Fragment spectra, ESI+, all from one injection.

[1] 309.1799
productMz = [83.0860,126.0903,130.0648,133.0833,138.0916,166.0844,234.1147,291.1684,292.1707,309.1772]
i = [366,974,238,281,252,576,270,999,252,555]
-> Losses from the precursor: H2O to 291.1684. Fragments with one fitting formula: 138.0916 C8H12NO+, 130.0648 C9H8N+, 83.0860 C6H11+. Retention 2.2 min.

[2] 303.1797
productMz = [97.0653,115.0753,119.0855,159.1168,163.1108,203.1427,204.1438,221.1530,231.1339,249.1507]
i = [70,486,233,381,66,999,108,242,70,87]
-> Ion C15H27O6+, likely [M+H]+ of C15H26O6; structure open. Estimated probability 0.73. Retention 2.3 min.
Assigned peaks: 221.1530 C14H21O2+ (loss of CH6O4); 203.1427 C14H19O+; 163.1108 C11H15O+; 159.1168 C12H15+; 119.0855 C9H11+; 115.0753 C6H11O2+; 97.0653 C6H9O+

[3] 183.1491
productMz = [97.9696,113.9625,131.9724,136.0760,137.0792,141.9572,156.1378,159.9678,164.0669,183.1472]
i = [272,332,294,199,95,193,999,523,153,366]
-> Ion C10H19N2O+, likely [M+H]+ of C10H18N2O; structure open. Some main peaks are unassigned, so the spectrum may be mixed. Retention 1.9 min.

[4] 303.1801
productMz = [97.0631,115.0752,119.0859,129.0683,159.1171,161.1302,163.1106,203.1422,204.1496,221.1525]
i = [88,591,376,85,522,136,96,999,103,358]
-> Ion C15H27O6+, likely [M+H]+ of C15H26O6; structure open. Estimated probability 0.83. Retention 2.2 min.
Assigned peaks: 221.1525 C14H21O2+ (loss of CH6O4); 203.1422 C14H19O+; 159.1171 C12H15+; 119.0859 C9H11+; 115.0752 C6H11O2+

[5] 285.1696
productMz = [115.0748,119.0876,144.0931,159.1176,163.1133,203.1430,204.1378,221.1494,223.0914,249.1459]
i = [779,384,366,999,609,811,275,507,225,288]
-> Ion formula C15H25O5+; adduct and structure open. Retention 2.3 min.

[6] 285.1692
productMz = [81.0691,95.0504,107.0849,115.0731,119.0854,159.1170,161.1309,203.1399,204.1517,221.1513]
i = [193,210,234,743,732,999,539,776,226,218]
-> Fragments with one fitting formula: 159.1170 C12H15+, 119.0854 C9H11+. Retention 2.3 min.

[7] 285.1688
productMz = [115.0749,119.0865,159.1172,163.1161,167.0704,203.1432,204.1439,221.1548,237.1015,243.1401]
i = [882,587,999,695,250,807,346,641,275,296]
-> Ion formula C15H25O5+; adduct and structure open. This scan alone may not settle the call. Some main peaks are unassigned, so the spectrum may be mixed. Retention 2.3 min.

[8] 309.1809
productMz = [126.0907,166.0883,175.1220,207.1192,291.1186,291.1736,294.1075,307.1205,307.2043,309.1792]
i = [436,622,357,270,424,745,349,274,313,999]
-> Ion formula C16H25N2O4+; adduct and structure open. This scan alone may not settle the call. Some main peaks are unassigned, so the spectrum may be mixed. Retention 2.3 min.

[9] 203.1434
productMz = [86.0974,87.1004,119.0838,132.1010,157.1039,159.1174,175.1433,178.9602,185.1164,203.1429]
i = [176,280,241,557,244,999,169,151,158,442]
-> No confident match or formula. Retention 2.2 min.

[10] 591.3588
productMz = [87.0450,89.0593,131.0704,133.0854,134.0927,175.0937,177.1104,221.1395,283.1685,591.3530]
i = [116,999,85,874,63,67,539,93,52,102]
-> Likely HO-PEG13-OH, OCCOCCOCCOCCOCCOCCOCCOCCOCCOCCOCCOCCOCCO (C26H54O14, [M+H]+). This scan alone may not settle the call. Estimated probability 0.87. Retention 2.2 min.
Structure candidates for C26H54O14 [M+H]+, most likely first: HO-PEG13-OH, OCCOCCOCCOCCOCCOCCOCCOCCOCCOCCOCCOCCOCCO 0.87; none of these 0.13
Assigned peaks: 591.3530 C26H55O14+ (precursor); 283.1685 C19H23O2+; 133.0854 C6H13O3+; 131.0704 C6H11O3+; 89.0593 C4H9O2+; 87.0450 C4H7O2+

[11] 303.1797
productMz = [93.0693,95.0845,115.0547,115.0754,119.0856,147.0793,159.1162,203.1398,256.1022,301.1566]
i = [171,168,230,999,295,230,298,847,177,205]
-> Best ion formula, uncertain: C15H27O6+. Some main peaks are unassigned, so the spectrum may be mixed. Retention 1.9 min.

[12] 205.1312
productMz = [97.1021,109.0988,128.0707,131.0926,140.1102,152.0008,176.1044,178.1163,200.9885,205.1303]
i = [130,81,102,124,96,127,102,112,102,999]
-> Best ion formula, uncertain: C10H18N2NaO+. This scan alone may not settle the call. Retention 2.1 min.

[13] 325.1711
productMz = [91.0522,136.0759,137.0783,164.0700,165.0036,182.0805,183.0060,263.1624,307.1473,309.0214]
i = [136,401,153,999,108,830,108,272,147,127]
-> Fragments with one fitting formula: 136.0759 C8H10NO+. Retention 1.9 min.

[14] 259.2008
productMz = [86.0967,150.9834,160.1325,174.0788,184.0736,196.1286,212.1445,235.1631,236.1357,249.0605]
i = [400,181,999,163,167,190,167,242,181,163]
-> Fragments with one fitting formula: 86.0967 C5H12N+. Retention 2.2 min.

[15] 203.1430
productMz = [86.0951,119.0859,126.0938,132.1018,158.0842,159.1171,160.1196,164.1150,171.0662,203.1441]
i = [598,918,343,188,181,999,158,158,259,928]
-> Losses from the precursor: C2H7N to 158.0842. Fragments with one fitting formula: 159.1171 C12H15+, 119.0859 C9H11+. Retention 2.3 min.

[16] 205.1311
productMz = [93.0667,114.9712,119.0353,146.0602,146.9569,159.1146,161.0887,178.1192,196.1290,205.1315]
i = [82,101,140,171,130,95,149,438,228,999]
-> Ion formula C10H18N2NaO+; adduct and structure open. This scan alone may not settle the call. Retention 1.9 min.

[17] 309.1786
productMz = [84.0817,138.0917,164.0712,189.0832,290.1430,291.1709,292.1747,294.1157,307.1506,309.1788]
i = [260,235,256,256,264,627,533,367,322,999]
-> Fragments with one fitting formula: 138.0917 C8H12NO+. Retention 2.2 min.

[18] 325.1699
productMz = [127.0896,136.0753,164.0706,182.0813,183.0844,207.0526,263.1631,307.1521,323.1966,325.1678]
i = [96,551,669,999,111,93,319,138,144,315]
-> Fragments with one fitting formula: 136.0753 C8H10NO+. Retention 2.0 min.

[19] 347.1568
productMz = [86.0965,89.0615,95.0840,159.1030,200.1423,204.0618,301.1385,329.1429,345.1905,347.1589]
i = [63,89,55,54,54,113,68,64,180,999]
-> Fragments with one fitting formula: 86.0965 C5H12N+. Retention 2.3 min.

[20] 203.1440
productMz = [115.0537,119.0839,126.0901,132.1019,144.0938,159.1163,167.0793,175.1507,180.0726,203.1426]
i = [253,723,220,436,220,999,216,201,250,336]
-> Fragments with one fitting formula: 159.1163 C12H15+, 115.0537 C9H7+. Retention 2.3 min.

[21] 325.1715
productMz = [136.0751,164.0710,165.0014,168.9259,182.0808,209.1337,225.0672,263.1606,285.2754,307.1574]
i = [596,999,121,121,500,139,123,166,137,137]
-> Not annotated. Retention 1.9 min.

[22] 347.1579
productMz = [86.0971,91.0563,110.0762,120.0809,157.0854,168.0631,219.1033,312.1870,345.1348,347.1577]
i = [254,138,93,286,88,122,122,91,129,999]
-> Fragments with one fitting formula: 157.0854 C8H13O3+, 120.0809 C8H10N+. Retention 2.2 min.

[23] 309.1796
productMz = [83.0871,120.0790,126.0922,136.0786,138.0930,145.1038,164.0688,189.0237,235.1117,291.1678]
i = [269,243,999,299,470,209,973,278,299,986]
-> Unknown. Retention 2.0 min.

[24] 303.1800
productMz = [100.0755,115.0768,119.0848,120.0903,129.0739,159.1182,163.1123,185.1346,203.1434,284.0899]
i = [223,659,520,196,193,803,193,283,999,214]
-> Ion formula C15H27O6+; adduct and structure open. Retention 2.0 min.

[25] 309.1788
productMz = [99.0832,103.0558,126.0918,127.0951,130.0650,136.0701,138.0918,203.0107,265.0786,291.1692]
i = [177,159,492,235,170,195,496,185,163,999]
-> Losses from the precursor: H2O to 291.1692. Fragments with one fitting formula: 138.0918 C8H12NO+, 130.0650 C9H8N+, 126.0918 C7H12NO+. Retention 2.0 min.

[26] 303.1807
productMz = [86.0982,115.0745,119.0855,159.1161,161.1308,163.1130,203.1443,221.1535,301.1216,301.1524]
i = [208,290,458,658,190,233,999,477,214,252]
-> Not annotated. Retention 1.9 min.

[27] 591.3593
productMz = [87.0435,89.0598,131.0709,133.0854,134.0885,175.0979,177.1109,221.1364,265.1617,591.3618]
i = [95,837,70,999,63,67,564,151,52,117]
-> Likely HO-PEG13-OH, OCCOCCOCCOCCOCCOCCOCCOCCOCCOCCOCCOCCOCCO (C26H54O14, [M+H]+). This scan alone may not settle the call. Estimated probability 0.78. Retention 2.2 min.
Structure candidates for C26H54O14 [M+H]+, most likely first: HO-PEG13-OH, OCCOCCOCCOCCOCCOCCOCCOCCOCCOCCOCCOCCOCCO 0.78; none of these 0.22
Assigned peaks: 591.3618 C26H55O14+ (precursor); 133.0854 C6H13O3+; 131.0709 C6H11O3+; 89.0598 C4H9O2+; 87.0435 C4H7O2+

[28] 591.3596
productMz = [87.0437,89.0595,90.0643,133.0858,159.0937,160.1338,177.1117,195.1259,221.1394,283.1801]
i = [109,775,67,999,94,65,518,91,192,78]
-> Likely HO-PEG13-OH, OCCOCCOCCOCCOCCOCCOCCOCCOCCOCCOCCOCCOCCO (C26H54O14, [M+H]+). Estimated probability 0.87. Retention 2.2 min.
Structure candidates for C26H54O14 [M+H]+, most likely first: HO-PEG13-OH, OCCOCCOCCOCCOCCOCCOCCOCCOCCOCCOCCOCCOCCO 0.87; none of these 0.13
Assigned peaks: 177.1117 C8H17O4+; 133.0858 C6H13O3+; 89.0595 C4H9O2+; 87.0437 C4H7O2+

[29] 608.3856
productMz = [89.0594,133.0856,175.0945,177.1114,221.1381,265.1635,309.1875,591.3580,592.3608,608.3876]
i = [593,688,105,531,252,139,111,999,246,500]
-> Likely HO-PEG13-OH, OCCOCCOCCOCCOCCOCCOCCOCCOCCOCCOCCOCCOCCO (C26H54O14, [M+NH4]+). Estimated probability 0.82. Retention 2.2 min.
Structure candidates for C26H54O14 [M+NH4]+, most likely first: HO-PEG13-OH, OCCOCCOCCOCCOCCOCCOCCOCCOCCOCCOCCOCCOCCO 0.82; none of these 0.18
Assigned peaks: 608.3876 C26H58NO14+ (precursor); 591.3580 C26H55O14+ (loss of NH3); 265.1635 C12H25O6+; 221.1381 C10H21O5+; 177.1114 C8H17O4+; 133.0856 C6H13O3+; 89.0594 C4H9O2+

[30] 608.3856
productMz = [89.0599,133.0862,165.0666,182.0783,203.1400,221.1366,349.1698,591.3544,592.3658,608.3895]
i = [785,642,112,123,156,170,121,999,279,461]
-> Best ion formula, uncertain: C26H58NO14+. Retention 2.2 min.

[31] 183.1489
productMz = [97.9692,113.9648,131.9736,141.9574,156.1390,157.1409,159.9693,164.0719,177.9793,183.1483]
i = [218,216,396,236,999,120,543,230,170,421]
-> Ion formula C10H19N2O+; adduct and structure open. This scan alone may not settle the call. Some main peaks are unassigned, so the spectrum may be mixed. Retention 1.9 min.

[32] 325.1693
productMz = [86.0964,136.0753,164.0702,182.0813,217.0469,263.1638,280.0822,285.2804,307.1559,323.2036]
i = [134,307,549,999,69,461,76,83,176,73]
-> Fragments with one fitting formula: 136.0753 C8H10NO+, 86.0964 C5H12N+. Retention 1.9 min.

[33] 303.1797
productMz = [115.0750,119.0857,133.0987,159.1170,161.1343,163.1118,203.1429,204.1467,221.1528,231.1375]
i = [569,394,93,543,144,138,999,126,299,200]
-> Ion C15H27O6+, likely [M+H]+ of C15H26O6; structure open. Estimated probability 0.73. Retention 2.3 min.
Assigned peaks: 231.1375 C15H19O2+ (loss of H8O4); 221.1528 C14H21O2+ (loss of CH6O4); 203.1429 C14H19O+; 163.1118 C11H15O+; 159.1170 C12H15+; 119.0857 C9H11+; 115.0750 C6H11O2+

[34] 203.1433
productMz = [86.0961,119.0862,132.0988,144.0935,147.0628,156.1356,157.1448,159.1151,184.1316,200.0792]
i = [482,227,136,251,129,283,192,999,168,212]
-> Unassigned. Retention 2.3 min.

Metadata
Source: Homo sapiens
Acquired on: maXis
Method: RP C18 LC-MS/MS positive, maXis qTOF
Material: feces (swab extract)
Extract: 90% ethanol
Title: AMG 500 antibiotics 09222016
